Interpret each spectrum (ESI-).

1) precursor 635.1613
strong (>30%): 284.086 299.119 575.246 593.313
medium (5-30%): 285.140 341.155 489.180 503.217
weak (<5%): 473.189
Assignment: The ion is C29H31O16-. This scan alone may not settle the call. Some main peaks are unassigned, so the spectrum may be mixed. Retention 48.4 min. Energy setting: 35.

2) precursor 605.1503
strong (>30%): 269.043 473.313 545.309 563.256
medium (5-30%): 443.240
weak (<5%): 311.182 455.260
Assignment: Best ion formula, uncertain: C28H29O15-. This scan alone may not settle the call. Some main peaks are unassigned, so the spectrum may be mixed. Retention 48.1 min. Energy setting: 35.

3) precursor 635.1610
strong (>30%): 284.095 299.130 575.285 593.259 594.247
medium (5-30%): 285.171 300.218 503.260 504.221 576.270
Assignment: Best ion formula, uncertain: C29H31O16-. This scan alone may not settle the call. Some main peaks are unassigned, so the spectrum may be mixed. Retention 48.6 min. Energy setting: 35.

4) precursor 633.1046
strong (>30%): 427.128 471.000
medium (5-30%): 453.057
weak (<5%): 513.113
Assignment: Formula candidates: C23H25N2O19-, score 0.14. Retention 49.9 min. Energy setting: 35.

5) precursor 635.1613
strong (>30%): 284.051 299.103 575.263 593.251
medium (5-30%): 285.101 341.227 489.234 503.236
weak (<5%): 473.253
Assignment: The ion is C29H31O16-. This scan alone may not settle the call. Some main peaks are unassigned, so the spectrum may be mixed. Retention 48.4 min. Energy setting: 35.

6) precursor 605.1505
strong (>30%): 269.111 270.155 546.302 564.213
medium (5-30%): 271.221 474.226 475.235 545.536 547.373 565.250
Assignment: Best ion formula, uncertain: C28H29O15-. This scan alone may not settle the call. Some main peaks are unassigned, so the spectrum may be mixed. Retention 48.2 min. Energy setting: 35.

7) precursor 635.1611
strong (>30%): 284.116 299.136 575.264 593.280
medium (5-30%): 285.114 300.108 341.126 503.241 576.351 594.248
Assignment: Best ion formula, uncertain: C29H31O16-. This scan alone may not settle the call. Some main peaks are unassigned, so the spectrum may be mixed. Retention 48.6 min. Energy setting: 35.

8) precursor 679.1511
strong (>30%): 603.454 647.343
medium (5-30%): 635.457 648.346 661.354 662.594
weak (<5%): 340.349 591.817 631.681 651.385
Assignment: Best ion formula, uncertain: C30H31O18-. Some main peaks are unassigned, so the spectrum may be mixed. Retention 49.3 min. Energy setting: 35.

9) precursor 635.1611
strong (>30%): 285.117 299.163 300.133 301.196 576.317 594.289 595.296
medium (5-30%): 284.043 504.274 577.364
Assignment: Best ion formula, uncertain: C29H31O16-. This scan alone may not settle the call. Some main peaks are unassigned, so the spectrum may be mixed. Retention 48.6 min. Energy setting: 35.

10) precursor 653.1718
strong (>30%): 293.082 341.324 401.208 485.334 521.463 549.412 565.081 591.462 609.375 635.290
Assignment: The ion is C29H33O17-. Some main peaks are unassigned, so the spectrum may be mixed. Retention 49.9 min. Energy setting: 35.

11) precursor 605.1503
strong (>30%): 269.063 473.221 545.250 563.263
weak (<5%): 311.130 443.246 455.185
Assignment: Best ion formula, uncertain: C28H29O15-. Some main peaks are unassigned, so the spectrum may be mixed. Retention 48.1 min. Energy setting: 35.

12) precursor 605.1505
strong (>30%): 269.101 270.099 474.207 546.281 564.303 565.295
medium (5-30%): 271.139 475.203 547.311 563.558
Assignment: Best ion formula, uncertain: C28H29O15-. This scan alone may not settle the call. Some main peaks are unassigned, so the spectrum may be mixed. Retention 48.2 min. Energy setting: 35.

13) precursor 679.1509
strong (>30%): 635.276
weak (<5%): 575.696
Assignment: Best ion formula, uncertain: C30H31O18-. Some main peaks are unassigned, so the spectrum may be mixed. Retention 48.4 min. Energy setting: 35.

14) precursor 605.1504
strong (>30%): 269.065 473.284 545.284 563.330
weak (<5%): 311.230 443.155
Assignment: Best ion formula, uncertain: C28H29O15-. Some main peaks are unassigned, so the spectrum may be mixed. Retention 49.5 min. Energy setting: 35.

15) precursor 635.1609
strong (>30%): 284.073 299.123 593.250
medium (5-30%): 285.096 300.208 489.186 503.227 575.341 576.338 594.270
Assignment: Best ion formula, uncertain: C29H31O16-. This scan alone may not settle the call. Some main peaks are unassigned, so the spectrum may be mixed. Retention 48.6 min. Energy setting: 35.

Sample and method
Listed for the study as a whole: Petroselinum crispum, blank sample
MS platform: LTQ-FT (Thermo Fisher Scientific)
This injection: tissue: root; treatment: cultivation shelf grown, 15N labeled; organism: Petroselinum crispum
Title: LC-MS analysis of parsley
